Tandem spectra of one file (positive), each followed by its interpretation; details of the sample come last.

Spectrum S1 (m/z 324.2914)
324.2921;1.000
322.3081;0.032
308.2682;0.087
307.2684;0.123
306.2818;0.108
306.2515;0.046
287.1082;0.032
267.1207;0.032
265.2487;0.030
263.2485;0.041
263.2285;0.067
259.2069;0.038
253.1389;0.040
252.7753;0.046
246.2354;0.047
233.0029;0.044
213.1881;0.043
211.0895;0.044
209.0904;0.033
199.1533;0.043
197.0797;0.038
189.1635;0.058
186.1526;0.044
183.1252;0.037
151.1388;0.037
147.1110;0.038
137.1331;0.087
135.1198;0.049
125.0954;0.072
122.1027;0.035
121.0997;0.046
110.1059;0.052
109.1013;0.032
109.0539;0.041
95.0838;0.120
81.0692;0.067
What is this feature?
Losses from the precursor: H2O to 306.2818. By mass alone: 137.1331 C10H17+, 109.1013 C8H13+, 81.0692 C6H9+. Elutes at 329 s.

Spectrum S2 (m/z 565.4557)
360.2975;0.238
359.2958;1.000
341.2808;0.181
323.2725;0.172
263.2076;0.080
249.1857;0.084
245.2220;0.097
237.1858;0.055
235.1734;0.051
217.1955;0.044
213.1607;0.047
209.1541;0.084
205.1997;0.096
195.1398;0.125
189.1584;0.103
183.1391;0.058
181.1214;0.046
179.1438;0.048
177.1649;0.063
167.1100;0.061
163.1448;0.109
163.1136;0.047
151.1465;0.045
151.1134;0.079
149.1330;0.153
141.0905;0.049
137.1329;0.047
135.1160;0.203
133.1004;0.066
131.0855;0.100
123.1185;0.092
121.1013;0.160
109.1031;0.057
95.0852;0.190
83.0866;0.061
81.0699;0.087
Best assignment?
Formula candidates: C33H61N2O5+ 0.14. By mass alone: 149.1330 C11H17+, 135.1160 C10H15+, 133.1004 C10H13+, 131.0855 C10H11+, 121.1013 C9H13+, 95.0852 C7H11+, 83.0866 C6H11+, 81.0699 C6H9+. Elutes at 311 s.

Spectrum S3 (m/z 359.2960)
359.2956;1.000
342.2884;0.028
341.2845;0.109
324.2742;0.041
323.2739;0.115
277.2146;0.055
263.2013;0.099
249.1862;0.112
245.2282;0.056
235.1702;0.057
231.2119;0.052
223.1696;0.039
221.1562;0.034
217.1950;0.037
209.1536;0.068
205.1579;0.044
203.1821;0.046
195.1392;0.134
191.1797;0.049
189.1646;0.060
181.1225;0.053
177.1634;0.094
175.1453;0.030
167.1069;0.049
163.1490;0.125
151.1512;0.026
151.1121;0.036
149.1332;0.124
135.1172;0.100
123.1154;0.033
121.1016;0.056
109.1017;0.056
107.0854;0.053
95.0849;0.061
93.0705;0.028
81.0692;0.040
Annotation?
Ion formula C24H39O2+; adduct and structure open. Likely class: Steroids and steroid derivatives. (p = 1.00). Elutes at 312 s.

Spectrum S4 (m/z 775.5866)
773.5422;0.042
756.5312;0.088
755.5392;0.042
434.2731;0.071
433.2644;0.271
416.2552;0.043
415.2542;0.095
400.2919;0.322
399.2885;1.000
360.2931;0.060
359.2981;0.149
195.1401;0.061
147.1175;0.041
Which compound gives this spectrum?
Ion formula C48H80NaO6+; adduct and structure open. This scan alone may not settle the call. (p = 0.97). Elutes at 312 s.

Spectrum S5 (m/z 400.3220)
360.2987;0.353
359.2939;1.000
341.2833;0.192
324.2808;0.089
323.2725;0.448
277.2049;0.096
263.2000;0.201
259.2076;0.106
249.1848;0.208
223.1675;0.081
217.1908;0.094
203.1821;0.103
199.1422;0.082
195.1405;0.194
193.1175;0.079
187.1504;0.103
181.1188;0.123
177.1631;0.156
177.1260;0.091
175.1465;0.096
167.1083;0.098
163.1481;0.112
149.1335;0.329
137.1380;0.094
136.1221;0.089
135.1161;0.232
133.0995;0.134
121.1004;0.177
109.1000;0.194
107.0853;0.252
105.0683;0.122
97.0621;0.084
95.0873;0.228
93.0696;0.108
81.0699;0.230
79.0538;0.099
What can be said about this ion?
Ion formula probably C26H42NO2+. (p = 0.53). Elutes at 310 s.

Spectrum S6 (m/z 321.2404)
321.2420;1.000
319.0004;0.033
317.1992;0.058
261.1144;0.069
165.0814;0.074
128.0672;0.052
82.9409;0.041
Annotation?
Ion formula probably C18H34NaO3+. This ion alone may not settle the call. Elutes at 339 s.

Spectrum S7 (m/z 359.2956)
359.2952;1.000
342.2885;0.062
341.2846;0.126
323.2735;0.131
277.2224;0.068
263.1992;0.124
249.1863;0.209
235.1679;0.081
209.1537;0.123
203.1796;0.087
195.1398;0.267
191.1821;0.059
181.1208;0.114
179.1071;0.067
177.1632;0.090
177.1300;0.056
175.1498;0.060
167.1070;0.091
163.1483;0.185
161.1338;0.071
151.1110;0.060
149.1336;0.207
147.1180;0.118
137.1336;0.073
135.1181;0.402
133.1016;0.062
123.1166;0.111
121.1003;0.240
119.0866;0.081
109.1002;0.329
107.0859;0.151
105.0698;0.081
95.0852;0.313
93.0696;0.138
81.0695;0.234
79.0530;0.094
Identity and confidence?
Tentatively Lithocholic acid, CC(CCC(=O)O)C1CCC2C3CCC4CC(O)CCC4(C)C3CCC12C (C24H40O3, [M+H-H2O]+). Likely class: Steroids and steroid derivatives. (p = 0.59). Elutes at 311 s.
Structure candidates for C24H40O3 [M+H-H2O]+, most likely first: 59% Lithocholic acid, CC(CCC(=O)O)C1CCC2C3CCC4CC(O)CCC4(C)C3CCC12C; 4% CC(CCC(=O)O)C1CCC2C3CCC4CCCC(O)C4(C)C3CCC12C; 3% 7alpha-Hydroxy-5beta-cholan-24-oic Acid, CC(CCC(=O)O)C1CCC2C3C(O)CC4CCCCC4(C)C3CCC12C; 34% other

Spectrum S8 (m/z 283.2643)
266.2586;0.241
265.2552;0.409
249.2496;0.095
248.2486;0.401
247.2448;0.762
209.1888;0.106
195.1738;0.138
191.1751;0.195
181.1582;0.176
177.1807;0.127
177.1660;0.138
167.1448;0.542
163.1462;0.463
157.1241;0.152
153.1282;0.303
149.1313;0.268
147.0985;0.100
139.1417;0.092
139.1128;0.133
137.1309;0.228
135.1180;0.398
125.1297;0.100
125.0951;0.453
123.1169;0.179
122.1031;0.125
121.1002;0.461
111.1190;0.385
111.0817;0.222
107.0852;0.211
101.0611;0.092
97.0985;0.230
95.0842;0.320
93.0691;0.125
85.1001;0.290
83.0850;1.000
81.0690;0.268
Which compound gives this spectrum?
Ion formula C18H35O2+; adduct and structure open. This scan alone may not settle the call. Elutes at 327 s.

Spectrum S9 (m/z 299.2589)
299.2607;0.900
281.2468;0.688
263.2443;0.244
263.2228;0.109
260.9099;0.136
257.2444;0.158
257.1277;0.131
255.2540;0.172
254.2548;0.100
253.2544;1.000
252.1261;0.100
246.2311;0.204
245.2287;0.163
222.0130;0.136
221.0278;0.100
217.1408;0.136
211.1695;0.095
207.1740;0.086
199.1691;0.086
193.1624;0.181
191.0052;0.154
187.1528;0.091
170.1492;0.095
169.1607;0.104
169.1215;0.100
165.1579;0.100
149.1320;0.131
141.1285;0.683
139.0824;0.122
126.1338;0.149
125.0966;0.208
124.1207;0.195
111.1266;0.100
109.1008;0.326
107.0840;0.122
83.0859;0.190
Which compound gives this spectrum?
Losses from the precursor: H2O to 281.2468, CH2O2 to 253.2544. By mass alone: 125.0966 C8H13O+, 109.1008 C8H13+, 83.0859 C6H11+. Elutes at 337 s.

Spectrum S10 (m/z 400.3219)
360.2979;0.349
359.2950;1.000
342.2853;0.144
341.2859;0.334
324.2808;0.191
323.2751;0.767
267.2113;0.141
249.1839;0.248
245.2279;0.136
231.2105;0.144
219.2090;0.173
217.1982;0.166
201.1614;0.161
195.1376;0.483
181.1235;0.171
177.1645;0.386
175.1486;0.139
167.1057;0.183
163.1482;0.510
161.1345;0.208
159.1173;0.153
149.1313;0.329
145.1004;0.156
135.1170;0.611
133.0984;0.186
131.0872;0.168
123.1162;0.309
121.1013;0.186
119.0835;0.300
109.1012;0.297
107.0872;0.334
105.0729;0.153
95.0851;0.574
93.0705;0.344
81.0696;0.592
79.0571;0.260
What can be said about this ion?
Ion formula probably C26H42NO2+. This scan alone may not settle the call. (p = 0.85). Elutes at 311 s.

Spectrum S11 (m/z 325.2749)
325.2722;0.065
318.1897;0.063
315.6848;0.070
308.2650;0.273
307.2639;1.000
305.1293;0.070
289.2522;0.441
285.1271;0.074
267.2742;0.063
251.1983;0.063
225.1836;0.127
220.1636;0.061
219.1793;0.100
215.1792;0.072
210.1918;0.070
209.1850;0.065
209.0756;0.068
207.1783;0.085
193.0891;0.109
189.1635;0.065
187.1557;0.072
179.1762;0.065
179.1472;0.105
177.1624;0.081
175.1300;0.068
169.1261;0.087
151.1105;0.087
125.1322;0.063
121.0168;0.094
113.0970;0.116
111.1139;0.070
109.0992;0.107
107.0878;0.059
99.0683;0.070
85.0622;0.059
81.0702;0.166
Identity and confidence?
Ion formula probably C20H37O3+. (p = 0.80). Elutes at 300 s.

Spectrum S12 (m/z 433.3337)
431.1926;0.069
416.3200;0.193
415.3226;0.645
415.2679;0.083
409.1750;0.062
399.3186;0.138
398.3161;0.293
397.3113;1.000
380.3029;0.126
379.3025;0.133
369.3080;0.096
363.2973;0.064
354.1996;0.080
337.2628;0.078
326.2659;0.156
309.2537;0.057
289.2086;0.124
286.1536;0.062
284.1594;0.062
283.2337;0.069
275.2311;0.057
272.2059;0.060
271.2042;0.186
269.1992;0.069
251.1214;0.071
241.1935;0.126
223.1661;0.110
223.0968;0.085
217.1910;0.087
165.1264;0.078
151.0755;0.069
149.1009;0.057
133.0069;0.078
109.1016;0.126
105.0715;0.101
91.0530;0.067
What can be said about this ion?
Ion formula probably C27H45O4+. (p = 0.55). Elutes at 288 s.

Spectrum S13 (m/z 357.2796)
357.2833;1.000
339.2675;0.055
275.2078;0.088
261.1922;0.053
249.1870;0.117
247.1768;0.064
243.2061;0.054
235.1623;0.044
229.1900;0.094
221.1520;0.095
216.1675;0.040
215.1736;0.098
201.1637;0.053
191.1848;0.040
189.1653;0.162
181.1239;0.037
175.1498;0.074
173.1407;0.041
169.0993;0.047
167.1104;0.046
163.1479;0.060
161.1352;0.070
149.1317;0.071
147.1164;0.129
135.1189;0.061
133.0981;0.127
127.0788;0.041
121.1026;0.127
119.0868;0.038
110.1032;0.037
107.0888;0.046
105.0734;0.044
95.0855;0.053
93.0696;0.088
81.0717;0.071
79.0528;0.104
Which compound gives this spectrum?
Losses from the precursor: H2O to 339.2675. By mass alone: 163.1479 C12H19+, 149.1317 C11H17+, 147.1164 C11H15+, 95.0855 C7H11+, 93.0696 C7H9+. Elutes at 342 s.

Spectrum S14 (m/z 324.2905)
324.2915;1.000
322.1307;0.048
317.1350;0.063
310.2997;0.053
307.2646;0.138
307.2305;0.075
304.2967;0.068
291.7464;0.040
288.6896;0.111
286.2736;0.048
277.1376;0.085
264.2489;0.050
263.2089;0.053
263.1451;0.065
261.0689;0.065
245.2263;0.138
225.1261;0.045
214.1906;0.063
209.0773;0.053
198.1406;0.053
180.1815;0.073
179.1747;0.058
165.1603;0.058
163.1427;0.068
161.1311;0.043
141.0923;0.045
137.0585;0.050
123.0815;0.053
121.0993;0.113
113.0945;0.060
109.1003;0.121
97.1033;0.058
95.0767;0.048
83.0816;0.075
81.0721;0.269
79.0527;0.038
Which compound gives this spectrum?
Ion formula C20H38NO2+; adduct and structure open. Elutes at 329 s.

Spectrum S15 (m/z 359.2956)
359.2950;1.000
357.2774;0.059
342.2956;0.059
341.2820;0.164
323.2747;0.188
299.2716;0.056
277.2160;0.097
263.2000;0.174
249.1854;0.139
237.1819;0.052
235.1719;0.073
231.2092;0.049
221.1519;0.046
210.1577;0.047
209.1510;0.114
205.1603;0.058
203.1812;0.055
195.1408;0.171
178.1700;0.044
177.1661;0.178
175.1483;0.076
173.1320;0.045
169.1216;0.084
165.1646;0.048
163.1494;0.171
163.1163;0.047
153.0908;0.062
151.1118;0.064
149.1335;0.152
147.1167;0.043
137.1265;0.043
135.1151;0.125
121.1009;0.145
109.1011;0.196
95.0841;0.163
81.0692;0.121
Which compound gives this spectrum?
Tentatively Lithocholic acid, CC(CCC(=O)O)C1CCC2C3CCC4CC(O)CCC4(C)C3CCC12C (C24H40O3, [M+H-H2O]+). Likely class: Steroids and steroid derivatives. (p = 0.51). Elutes at 304 s.
Structure candidates for C24H40O3 [M+H-H2O]+, most likely first: 51% Lithocholic acid, CC(CCC(=O)O)C1CCC2C3CCC4CC(O)CCC4(C)C3CCC12C; 4% CC(CCC(=O)O)C1CCC2C3CCC4(O)CCCCC4(C)C3CCC12C; 4% CC(CCC(=O)O)C1CCC2C3CCC4CCCC(O)C4(C)C3CCC12C; 41% other

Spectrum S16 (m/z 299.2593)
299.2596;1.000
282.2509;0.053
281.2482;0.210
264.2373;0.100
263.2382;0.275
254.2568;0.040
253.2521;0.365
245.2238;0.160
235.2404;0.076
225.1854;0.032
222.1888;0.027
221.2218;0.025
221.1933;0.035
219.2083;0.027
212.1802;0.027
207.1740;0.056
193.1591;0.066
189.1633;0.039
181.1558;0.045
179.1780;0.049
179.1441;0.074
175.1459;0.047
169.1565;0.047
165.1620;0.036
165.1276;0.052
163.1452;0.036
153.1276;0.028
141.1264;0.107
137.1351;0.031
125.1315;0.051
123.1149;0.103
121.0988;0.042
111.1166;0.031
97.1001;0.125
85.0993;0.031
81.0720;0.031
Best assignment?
Ion formula C18H35O3+; adduct and structure open. This scan alone may not settle the call. (p = 0.98). Elutes at 339 s.
